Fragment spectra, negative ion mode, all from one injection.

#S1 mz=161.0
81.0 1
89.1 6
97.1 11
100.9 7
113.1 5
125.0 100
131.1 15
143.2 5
Tentative composition C6H3Cl2O-. This scan alone may not settle the call. tR 42.8 min. Energy setting: 35.

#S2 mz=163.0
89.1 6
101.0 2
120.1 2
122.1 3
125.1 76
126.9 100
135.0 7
Tentative composition C6H3Cl2O-. What was isolated is the M+2 isotope of that ion. tR 42.8 min. Energy setting: 35.

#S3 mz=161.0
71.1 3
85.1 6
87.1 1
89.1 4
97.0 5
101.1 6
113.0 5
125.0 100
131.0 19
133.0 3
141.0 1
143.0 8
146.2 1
Tentative composition C6H3Cl2O-. This scan alone may not settle the call. tR 42.8 min. Energy setting: 35.

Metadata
Listed for the study as a whole: Jatropha curcas, blank sample
Acquired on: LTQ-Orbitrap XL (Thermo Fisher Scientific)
Sample metadata: dev stage: stage 4; organism: Jatropha curcas; tissue: fruit
Data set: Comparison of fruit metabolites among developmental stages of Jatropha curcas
